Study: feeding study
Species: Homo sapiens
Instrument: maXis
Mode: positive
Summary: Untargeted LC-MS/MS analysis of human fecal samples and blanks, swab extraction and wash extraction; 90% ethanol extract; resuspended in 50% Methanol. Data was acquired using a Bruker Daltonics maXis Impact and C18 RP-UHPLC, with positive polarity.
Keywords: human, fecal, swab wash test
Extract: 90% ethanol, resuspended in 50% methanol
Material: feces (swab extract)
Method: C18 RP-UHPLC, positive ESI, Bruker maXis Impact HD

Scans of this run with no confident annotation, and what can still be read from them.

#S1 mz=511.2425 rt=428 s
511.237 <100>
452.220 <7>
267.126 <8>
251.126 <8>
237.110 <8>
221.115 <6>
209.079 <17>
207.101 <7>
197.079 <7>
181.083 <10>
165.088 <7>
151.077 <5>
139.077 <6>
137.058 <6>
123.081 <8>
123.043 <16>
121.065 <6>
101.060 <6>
No confident formula. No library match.

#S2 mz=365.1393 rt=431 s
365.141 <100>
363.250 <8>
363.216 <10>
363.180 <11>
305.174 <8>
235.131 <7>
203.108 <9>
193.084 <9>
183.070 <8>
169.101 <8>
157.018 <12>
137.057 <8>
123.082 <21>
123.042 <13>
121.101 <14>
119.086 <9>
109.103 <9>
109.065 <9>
Tentative composition C20H22NaO5+. A better scan would help confirm this. (p = 0.74).
Peak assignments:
- m/z 109.065 C7H9O+
- m/z 109.103 C8H13+
- m/z 119.086 C9H11+
- m/z 123.042 C5H8NaO2+
- m/z 123.082 C8H11O+
- m/z 137.057 C6H10NaO2+
- m/z 193.084 C9H14NaO3+
- m/z 203.108 C13H15O2+
- m/z 365.141 C20H22NaO5+ precursor

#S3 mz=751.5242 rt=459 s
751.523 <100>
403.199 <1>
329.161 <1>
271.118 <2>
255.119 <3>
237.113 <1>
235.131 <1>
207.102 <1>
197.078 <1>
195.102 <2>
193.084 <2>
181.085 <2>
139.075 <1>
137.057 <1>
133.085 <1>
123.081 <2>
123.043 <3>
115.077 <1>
Tentative composition C37H76NaO13+. Another ion of the same compound would help confirm this. (p = 0.63).
Peak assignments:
- m/z 115.077 C6H11O2+
- m/z 123.081 C8H11O+
- m/z 255.119 C20H15+
- m/z 751.523 C37H76NaO13+ precursor

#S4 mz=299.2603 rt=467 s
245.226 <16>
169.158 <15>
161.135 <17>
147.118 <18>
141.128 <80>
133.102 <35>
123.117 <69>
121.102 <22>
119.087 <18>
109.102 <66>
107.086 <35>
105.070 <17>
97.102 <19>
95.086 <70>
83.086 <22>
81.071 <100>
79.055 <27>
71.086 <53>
[M+H]+ of C18H34O3; best candidate, uncertain: 10-Oxooctadecanoic acid, CCCCCCCCC(=O)CCCCCCCCC(=O)O. Class: Fatty Acyls. (p = 0.65).
Peak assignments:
- m/z 71.086 C5H11+
- m/z 79.055 C6H7+
- m/z 81.071 C6H9+
- m/z 83.086 C6H11+
- m/z 95.086 C7H11+
- m/z 97.102 C7H13+
- m/z 105.070 C8H9+
- m/z 107.086 C8H11+
- m/z 109.102 C8H13+
- m/z 119.087 C9H11+
- m/z 121.102 C9H13+
- m/z 123.117 C9H15+
- m/z 133.102 C10H13+
- m/z 141.128 C9H17O+
- m/z 147.118 C11H15+
- m/z 161.135 C12H17+
- m/z 169.158 C11H21O+
- m/z 245.226 C18H29+ (3 H2O lost)
Chance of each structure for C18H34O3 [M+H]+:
- 10-Oxooctadecanoic acid, CCCCCCCCC(=O)CCCCCCCCC(=O)O: 65%
- other: 35%

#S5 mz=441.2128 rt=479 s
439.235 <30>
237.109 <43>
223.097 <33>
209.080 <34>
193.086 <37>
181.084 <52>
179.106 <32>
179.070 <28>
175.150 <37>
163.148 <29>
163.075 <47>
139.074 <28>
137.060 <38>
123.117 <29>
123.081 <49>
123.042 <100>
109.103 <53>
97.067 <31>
Likely formula C20H34O9 ([M+Na]+, ion C20H34NaO9+). A better scan would help confirm this. (p = 0.81).
Peak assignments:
- m/z 97.067 C6H9O+
- m/z 109.103 C8H13+
- m/z 123.042 C5H8NaO2+
- m/z 123.081 C8H11O+
- m/z 123.117 C9H15+
- m/z 137.060 C8H9O2+
- m/z 139.074 C6H12NaO2+
- m/z 163.075 C8H12NaO2+
- m/z 175.150 C13H19+
- m/z 181.084 C8H14NaO3+
- m/z 237.109 C11H18NaO4+

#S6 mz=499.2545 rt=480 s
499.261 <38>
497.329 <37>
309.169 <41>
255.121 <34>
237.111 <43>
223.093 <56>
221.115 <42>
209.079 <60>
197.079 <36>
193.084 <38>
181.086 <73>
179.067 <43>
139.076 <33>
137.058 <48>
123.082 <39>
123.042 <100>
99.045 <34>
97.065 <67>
No confident formula. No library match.

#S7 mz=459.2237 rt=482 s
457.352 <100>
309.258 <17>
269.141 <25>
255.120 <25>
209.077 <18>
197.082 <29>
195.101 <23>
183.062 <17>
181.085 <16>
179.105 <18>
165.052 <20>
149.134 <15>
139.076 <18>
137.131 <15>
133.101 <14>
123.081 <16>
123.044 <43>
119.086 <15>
Tentative composition C20H36NaO10+. Another ion of the same compound would help confirm this. (p = 0.80).
Peak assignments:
- m/z 119.086 C9H11+
- m/z 123.081 C8H11O+
- m/z 133.101 C10H13+
- m/z 139.076 C8H11O2+
- m/z 149.134 C11H17+
- m/z 165.052 C7H10NaO3+
- m/z 179.105 C9H16NaO2+
- m/z 197.082 C10H13O4+
- m/z 255.120 C11H20NaO5+
- m/z 269.141 C14H21O5+

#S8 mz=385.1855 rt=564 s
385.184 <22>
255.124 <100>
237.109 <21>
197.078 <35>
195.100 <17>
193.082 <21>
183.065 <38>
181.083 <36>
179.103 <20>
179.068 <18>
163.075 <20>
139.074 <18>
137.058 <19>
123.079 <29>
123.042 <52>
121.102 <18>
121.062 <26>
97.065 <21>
Small ions: 121.102 C9H13+. No confident formula. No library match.

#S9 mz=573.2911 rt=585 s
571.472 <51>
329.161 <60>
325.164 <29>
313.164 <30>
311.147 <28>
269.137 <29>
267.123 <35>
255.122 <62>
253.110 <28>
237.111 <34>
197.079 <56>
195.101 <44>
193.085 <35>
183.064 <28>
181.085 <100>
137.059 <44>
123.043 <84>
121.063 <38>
Formula candidates: C26H46NaO12+ (score 0.09, explains 94%). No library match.

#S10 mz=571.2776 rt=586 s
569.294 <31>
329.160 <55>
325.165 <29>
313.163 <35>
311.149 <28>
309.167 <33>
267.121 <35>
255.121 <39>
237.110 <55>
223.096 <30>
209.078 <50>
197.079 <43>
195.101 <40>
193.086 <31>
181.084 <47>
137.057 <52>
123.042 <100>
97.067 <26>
Small ions: 97.067 C6H9O+. Formula candidates: C26H44NaO12+ (score 0.12, explains 96%). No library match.

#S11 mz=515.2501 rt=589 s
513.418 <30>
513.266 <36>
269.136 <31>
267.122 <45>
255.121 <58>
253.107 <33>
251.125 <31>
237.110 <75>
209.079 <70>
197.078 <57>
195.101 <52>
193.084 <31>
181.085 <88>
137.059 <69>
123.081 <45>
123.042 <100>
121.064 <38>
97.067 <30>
Tentative composition C21H35N6O9+. This spectrum alone may not be enough to confirm it. (p = 0.64).
Peak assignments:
- m/z 97.067 C6H9O+
- m/z 123.081 C8H11O+

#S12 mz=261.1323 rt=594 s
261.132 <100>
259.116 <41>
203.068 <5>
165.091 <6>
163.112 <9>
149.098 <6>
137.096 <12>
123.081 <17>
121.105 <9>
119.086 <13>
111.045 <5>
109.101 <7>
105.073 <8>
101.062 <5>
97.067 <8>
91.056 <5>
Formula candidates: C16H21OS+ (score 0.59, explains 73%). Assuming C16H21OS+: main product ions: 163.112 C11H15O+, 149.098 C10H13O+, 137.096 C9H13O+, 123.081 C8H11O+, 119.086 C9H11+, 109.101 C8H13+, 105.073 C5H13S+, 97.067 C6H9O+, 91.056 C7H7+. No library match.

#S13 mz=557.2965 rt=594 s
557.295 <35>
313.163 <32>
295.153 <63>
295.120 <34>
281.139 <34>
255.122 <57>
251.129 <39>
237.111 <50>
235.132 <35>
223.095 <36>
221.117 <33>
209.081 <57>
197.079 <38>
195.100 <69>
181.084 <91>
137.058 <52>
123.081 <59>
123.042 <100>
Formula candidates: C26H46NaO11+ (score 0.13, explains 100%). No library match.

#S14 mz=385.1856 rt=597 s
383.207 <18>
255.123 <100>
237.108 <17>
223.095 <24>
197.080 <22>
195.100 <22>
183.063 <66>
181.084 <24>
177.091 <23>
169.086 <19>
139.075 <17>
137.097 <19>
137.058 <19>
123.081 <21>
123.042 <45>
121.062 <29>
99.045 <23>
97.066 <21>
Formula candidates: C17H30NaO8+ (score 0.09, explains 92%). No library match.

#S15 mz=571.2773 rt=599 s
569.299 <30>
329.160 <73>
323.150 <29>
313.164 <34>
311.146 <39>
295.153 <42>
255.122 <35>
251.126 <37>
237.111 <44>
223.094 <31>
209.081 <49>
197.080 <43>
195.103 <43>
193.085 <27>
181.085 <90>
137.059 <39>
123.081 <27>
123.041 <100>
Formula candidates: C26H44NaO12+ (score 0.11, explains 96%). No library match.

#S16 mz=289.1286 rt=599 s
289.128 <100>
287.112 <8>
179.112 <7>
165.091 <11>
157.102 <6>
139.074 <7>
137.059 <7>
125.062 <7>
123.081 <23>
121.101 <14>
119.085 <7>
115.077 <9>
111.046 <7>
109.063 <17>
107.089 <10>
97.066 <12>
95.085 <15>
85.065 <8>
[M+Na]+ of C12H18N4O3; best candidate, uncertain: 8-Methoxymethyl-3-isobutyl-1-methylxanthine, COCc1nc2c(=O)n(C)c(=O)n(CC(C)C)c2[nH]1. (p = 0.53).
Peak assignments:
- m/z 85.065 C5H9O+
- m/z 95.085 C7H11+
- m/z 97.066 C6H9O+
- m/z 109.063 C5H10NaO+
- m/z 111.046 C6H7O2+
- m/z 115.077 C6H11O2+
- m/z 123.081 C8H11O+
- m/z 125.062 C7H9O2+
- m/z 137.059 C6H10NaO2+
- m/z 139.074 C6H12NaO2+
- m/z 289.128 C12H18N4NaO3+ precursor

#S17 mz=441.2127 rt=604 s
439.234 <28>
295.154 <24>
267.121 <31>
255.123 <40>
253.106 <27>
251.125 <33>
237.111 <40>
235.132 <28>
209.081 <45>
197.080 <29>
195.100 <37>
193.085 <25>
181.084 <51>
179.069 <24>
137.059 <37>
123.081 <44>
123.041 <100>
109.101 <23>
Likely formula C20H34O9 ([M+Na]+, ion C20H34NaO9+). A better scan would help confirm this. (p = 0.81).
Peak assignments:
- m/z 123.041 C5H8NaO2+
- m/z 123.081 C8H11O+
- m/z 179.069 C8H12NaO3+
- m/z 181.084 C8H14NaO3+
- m/z 193.085 C9H14NaO3+
- m/z 195.100 C9H16NaO3+
- m/z 197.080 C8H14NaO4+
- m/z 235.132 C12H20NaO3+
- m/z 237.111 C11H18NaO4+
- m/z 251.125 C12H20NaO4+
- m/z 253.106 C11H18NaO5+
- m/z 267.121 C12H20NaO5+
- m/z 295.154 C14H24NaO5+

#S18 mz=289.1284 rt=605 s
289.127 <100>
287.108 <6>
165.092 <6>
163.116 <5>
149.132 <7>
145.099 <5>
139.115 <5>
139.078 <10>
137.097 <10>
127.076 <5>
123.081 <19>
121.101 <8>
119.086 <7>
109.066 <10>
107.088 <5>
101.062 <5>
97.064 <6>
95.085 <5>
Losses from the precursor: C6H10O5 to 127.076. Small ions: 101.062 C5H9O2+. Formula candidates: C11H22NaO7+ (score 0.10, explains 76%). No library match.

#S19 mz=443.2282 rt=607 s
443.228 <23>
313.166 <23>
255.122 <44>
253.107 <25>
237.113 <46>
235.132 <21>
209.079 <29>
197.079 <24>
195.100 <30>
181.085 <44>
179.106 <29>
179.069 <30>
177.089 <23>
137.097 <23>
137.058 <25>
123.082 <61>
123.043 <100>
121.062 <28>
Likely formula C20H36O9 ([M+Na]+, ion C20H36NaO9+). (p = 0.71).
Peak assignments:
- m/z 121.062 C6H10NaO+
- m/z 123.043 C5H8NaO2+
- m/z 123.082 C8H11O+
- m/z 137.058 C6H10NaO2+
- m/z 137.097 C9H13O+
- m/z 177.089 C9H14NaO2+
- m/z 179.069 C8H12NaO3+
- m/z 179.106 C9H16NaO2+
- m/z 181.085 C8H14NaO3+
- m/z 195.100 C9H16NaO3+
- m/z 197.079 C8H14NaO4+
- m/z 209.079 C9H14NaO4+
- m/z 235.132 C12H20NaO3+
- m/z 253.107 C11H18NaO5+
- m/z 443.228 C20H36NaO9+ precursor

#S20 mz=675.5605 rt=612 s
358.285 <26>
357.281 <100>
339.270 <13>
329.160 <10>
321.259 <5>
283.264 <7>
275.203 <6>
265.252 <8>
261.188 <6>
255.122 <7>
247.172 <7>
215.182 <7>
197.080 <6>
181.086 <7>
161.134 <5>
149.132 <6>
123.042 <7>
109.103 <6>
Likely formula C42H74O6 ([M+H]+, ion C42H75O6+). Class: Steroids and steroid derivatives. (p = 0.86).
Peak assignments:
- m/z 109.103 C8H13+
- m/z 149.132 C11H17+
- m/z 161.134 C12H17+
- m/z 181.086 C10H13O3+
- m/z 215.182 C16H23+
- m/z 247.172 C16H23O2+
- m/z 255.122 C13H19O5+
- m/z 261.188 C17H25O2+
- m/z 265.252 C18H33O+
- m/z 275.203 C18H27O2+
- m/z 283.264 C18H35O2+
- m/z 321.259 C24H33+
- m/z 339.270 C24H35O+
- m/z 357.281 C24H37O2+
Chance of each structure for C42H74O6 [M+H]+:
- CCCCCCC(O)CCCCCCCCCCC(=O)OC1CCC2(C)C(CCC3C2CC(O)C2(C)C(C(C)CCC(=O)O)CCC32)C1 (in silico): 8%
- CCCCCCC(O)CCCCCCCCCCC(=O)OC1CCC2(C)C(C1)CC(O)C1C2CCC2(C)C(C(C)CCC(=O)O)CCC12 (in silico): 6%
- other: 86%

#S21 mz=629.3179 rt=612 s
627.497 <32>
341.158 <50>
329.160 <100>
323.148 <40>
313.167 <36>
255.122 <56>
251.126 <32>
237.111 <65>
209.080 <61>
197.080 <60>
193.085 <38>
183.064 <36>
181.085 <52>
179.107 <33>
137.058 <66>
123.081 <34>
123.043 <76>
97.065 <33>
Formula candidates: C29H50NaO13+ (score 0.09, explains 96%). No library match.

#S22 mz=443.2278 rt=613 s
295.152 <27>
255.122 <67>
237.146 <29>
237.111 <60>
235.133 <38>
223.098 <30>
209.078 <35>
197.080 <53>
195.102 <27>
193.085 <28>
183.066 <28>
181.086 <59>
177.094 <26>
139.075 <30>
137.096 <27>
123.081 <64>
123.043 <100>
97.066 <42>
Tentative composition C20H36NaO9+. A better scan would help confirm this. (p = 0.72).
Peak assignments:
- m/z 97.066 C6H9O+
- m/z 123.043 C5H8NaO2+
- m/z 123.081 C8H11O+
- m/z 139.075 C8H11O2+
- m/z 193.085 C9H14NaO3+
- m/z 195.102 C11H15O3+
- m/z 197.080 C8H14NaO4+
- m/z 209.078 C9H14NaO4+
- m/z 223.098 C12H15O4+
- m/z 237.111 C11H18NaO4+
- m/z 237.146 C12H22NaO3+
- m/z 255.122 C11H20NaO5+
- m/z 295.152 C14H24NaO5+

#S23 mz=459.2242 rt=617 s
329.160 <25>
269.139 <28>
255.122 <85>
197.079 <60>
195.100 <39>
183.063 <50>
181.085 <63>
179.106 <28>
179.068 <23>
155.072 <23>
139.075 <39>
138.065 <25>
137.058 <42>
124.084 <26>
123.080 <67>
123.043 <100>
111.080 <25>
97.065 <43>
No confident formula. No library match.

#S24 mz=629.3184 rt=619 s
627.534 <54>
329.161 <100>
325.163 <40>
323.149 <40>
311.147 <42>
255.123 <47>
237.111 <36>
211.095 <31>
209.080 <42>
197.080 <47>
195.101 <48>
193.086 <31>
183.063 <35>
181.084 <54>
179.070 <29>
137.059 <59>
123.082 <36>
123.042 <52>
Small ions: 123.082 C8H11O+. No confident formula. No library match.

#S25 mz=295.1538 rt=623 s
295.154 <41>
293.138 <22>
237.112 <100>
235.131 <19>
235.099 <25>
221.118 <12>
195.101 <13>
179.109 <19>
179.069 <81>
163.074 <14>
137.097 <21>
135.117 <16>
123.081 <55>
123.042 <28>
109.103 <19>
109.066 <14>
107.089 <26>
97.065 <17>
Tentative composition C14H24NaO5+. A better scan would help confirm this. (p = 0.72).
Peak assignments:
- m/z 97.065 C6H9O+
- m/z 109.066 C7H9O+
- m/z 109.103 C8H13+
- m/z 123.042 C5H8NaO2+
- m/z 123.081 C8H11O+
- m/z 135.117 C10H15+
- m/z 137.097 C9H13O+
- m/z 163.074 C8H12NaO2+
- m/z 179.069 C8H12NaO3+
- m/z 179.109 C11H15O2+
- m/z 195.101 C9H16NaO3+
- m/z 235.131 C12H20NaO3+ (C2H4O2 lost)
- m/z 295.154 C14H24NaO5+ precursor
